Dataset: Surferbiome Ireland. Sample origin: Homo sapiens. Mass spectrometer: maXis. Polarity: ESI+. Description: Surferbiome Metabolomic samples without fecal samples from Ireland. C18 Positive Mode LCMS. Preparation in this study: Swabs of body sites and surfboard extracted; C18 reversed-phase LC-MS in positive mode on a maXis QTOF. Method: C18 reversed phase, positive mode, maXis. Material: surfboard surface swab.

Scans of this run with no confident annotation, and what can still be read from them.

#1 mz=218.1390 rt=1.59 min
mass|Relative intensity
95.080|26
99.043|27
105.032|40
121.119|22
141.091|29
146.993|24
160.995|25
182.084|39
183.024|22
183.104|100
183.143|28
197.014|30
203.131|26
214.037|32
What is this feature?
Composition C10H20NO4+; not identified further. Much of the strong signal is not assigned to this ion.

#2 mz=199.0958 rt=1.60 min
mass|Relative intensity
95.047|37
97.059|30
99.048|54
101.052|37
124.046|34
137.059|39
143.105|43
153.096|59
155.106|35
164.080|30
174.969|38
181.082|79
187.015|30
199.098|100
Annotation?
Composition C10H15O4+; not identified further. This scan alone may not settle the call. Much of the strong signal is not assigned to this ion.

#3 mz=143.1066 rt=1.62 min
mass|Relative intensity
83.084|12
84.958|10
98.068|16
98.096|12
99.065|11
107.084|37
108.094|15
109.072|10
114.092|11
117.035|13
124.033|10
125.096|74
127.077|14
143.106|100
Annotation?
Composition C8H15O2+; not identified further.

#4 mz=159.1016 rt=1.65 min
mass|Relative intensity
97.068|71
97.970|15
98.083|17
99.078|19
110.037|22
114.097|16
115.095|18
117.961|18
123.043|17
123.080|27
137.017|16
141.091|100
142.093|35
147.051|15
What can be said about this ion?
Composition C8H15O3+; not identified further. Much of the strong signal is not assigned to this ion.

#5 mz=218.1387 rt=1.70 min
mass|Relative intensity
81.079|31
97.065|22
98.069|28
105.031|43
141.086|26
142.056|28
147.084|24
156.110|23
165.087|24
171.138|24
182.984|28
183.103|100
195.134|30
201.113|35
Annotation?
Composition C10H20NO4+; not identified further. Much of the strong signal is not assigned to this ion.

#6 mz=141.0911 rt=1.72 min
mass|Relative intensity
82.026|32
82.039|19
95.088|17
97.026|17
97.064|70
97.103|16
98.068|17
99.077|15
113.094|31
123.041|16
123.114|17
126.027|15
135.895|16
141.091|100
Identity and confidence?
Composition C8H13O2+; not identified further.

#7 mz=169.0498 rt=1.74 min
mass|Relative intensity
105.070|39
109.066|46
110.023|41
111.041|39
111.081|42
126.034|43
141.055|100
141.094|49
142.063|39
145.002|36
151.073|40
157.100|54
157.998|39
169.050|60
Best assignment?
Likely formula C8H8O4 ([M+H]+, ion C8H9O4+). Much of the strong signal is not assigned to this ion.

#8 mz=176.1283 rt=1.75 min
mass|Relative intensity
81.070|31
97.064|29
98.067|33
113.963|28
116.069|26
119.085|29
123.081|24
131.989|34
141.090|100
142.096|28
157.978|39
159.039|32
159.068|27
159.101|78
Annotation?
Composition C8H18NO3+; not identified further.

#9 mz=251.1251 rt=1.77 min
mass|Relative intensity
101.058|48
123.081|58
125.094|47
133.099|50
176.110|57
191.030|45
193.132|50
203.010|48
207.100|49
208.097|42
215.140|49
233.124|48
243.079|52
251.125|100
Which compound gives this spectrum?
Best ion formula, uncertain: C12H20NaO4+. This scan alone may not settle the call. Much of the strong signal is not assigned to this ion.

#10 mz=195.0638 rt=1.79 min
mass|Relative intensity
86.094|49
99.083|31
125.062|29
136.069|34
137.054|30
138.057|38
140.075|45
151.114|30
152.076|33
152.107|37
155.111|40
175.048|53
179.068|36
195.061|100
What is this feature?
Best ion formula, uncertain: C8H12NaO4+. This ion alone may not settle the call. Much of the strong signal is not assigned to this ion.

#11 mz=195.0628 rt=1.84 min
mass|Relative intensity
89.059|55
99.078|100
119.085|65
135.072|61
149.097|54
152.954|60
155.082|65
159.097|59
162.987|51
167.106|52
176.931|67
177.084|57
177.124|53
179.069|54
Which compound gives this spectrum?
Composition C8H12NaO4+; not identified further. This ion alone may not settle the call. Much of the strong signal is not assigned to this ion.

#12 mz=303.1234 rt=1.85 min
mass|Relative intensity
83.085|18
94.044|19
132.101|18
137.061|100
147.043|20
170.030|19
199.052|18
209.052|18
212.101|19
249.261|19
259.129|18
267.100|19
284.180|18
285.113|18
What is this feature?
Composition C17H19O5+; not identified further. Much of the strong signal is not assigned to this ion.

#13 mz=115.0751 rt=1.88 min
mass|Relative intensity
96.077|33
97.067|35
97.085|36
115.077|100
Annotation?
Composition C6H11O2+; not identified further. This scan alone may not settle the call.

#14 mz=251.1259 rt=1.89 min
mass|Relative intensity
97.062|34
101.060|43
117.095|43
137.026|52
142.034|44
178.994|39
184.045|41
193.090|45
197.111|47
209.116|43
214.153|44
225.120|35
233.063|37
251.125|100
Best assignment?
Best ion formula, uncertain: C12H20NaO4+. This scan alone may not settle the call. Much of the strong signal is not assigned to this ion.

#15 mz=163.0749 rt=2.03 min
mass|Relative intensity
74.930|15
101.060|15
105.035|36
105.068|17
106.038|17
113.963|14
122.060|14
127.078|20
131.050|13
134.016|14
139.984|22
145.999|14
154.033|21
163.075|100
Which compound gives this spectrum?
Best ion formula, uncertain: C10H11O2+. This scan alone may not settle the call. Much of the strong signal is not assigned to this ion.

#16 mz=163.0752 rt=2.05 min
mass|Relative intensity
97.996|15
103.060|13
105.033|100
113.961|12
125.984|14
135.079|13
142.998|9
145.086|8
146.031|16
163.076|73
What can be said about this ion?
Likely formula C10H10O2 ([M+H]+, ion C10H11O2+). This scan alone may not settle the call.
Chance of each structure for C10H10O2 [M+H]+: Benzoylacetone, CC(=O)CC(=O)c1ccccc1 0.32 | tricyclo[5.2.1.02,6]dec-1(9)-ene-3,5-dione, O=C1CC(=O)C2C3CC=C(C3)C12 0.13 | 5-methylidene-4-oxatricyclo[5.2.1.02,6]dec-8-en-3-one, C=C1OC(=O)C2C3C=CC(C3)C12 0.12 | Allyl benzoate, C=CCOC(=O)c1ccccc1 0.06 | other 0.37
Peak assignments: 105.033 C7H5O+ (C3H6O lost) | 163.076 precursor

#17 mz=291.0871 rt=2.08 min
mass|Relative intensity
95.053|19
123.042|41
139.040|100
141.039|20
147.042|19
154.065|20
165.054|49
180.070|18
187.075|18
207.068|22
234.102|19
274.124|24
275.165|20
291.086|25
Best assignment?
Composition C15H15O6+; not identified further. Much of the strong signal is not assigned to this ion.

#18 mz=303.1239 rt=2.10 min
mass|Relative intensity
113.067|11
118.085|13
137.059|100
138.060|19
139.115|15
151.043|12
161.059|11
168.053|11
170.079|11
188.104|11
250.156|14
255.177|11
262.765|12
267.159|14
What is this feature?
Best ion formula, uncertain: C17H19O5+. Much of the strong signal is not assigned to this ion.

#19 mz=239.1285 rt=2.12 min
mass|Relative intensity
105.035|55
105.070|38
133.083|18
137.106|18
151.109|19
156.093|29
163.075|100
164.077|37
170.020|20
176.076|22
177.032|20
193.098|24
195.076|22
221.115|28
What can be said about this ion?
Likely formula C13H18O4 ([M+H]+, ion C13H19O4+). Much of the strong signal is not assigned to this ion.

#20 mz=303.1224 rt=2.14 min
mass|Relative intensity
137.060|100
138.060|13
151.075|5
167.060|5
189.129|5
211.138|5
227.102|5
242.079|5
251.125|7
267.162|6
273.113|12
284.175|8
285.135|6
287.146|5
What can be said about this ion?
Best ion formula, uncertain: C17H19O5+.
Peak assignments: 137.060 C8H9O2+ | 151.075 C9H11O2+ | 273.113 C16H17O4+ (CH2O lost)

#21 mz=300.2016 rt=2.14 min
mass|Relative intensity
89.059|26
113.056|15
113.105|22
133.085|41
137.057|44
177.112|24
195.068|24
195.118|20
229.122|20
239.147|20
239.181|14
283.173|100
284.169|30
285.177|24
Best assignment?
Best ion formula, uncertain: C12H30NO7+. This scan alone may not settle the call. Much of the strong signal is not assigned to this ion.

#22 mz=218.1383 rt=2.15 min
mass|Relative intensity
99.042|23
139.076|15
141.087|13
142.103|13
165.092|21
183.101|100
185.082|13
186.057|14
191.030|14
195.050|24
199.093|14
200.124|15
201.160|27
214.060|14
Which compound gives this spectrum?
Composition C10H20NO4+; not identified further. Much of the strong signal is not assigned to this ion.

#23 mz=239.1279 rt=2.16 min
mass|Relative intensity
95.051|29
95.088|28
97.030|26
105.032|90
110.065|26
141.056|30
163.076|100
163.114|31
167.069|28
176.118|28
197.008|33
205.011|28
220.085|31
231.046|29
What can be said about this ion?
Likely formula C13H18O4 ([M+H]+, ion C13H19O4+). Much of the strong signal is not assigned to this ion.

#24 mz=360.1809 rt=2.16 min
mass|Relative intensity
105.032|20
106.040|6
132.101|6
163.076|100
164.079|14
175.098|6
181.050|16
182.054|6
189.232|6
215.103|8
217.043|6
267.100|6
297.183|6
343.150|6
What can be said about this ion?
Composition C20H26NO5+; not identified further. This scan alone may not settle the call.
Peak assignments: 132.101 C6H14NO2+ | 163.076 C10H11O2+ | 181.050 C9H9O4+

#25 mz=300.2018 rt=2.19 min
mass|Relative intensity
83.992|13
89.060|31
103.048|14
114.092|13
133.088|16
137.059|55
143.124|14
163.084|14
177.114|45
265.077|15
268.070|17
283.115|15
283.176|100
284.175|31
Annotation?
Composition C12H30NO7+; not identified further. This scan alone may not settle the call. Much of the strong signal is not assigned to this ion.

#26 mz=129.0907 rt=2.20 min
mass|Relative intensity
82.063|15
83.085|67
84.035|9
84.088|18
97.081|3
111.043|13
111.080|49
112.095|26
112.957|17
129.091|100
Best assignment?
Likely formula C7H12O2 ([M+H]+, ion C7H13O2+). This scan alone may not settle the call.
Chance of each structure for C7H12O2 [M+H]+: 2-heptenoic acid, CCCCC=CC(=O)O 0.12 | 3-Methyl-2-hexenoic acid, CCCC(C)=CC(=O)O 0.03 | CC1CCC(=O)OC1C 0.03 | other 0.82
Peak assignments: 83.085 C6H11+ (CH2O2 lost) | 111.080 C7H11O+ (H2O lost) | 129.091 precursor

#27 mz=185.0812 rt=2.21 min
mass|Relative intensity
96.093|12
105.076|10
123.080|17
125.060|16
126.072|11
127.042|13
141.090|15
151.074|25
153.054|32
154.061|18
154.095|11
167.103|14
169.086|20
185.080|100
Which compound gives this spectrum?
Composition C9H13O4+; not identified further.

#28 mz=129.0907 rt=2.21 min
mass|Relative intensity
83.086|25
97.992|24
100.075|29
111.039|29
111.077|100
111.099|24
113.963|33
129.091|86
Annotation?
Best ion formula, uncertain: C7H13O2+.

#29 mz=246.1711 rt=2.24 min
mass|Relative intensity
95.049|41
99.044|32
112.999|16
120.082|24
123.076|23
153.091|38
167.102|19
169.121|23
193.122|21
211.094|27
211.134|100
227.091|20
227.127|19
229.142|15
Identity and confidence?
Composition C12H24NO4+; not identified further.
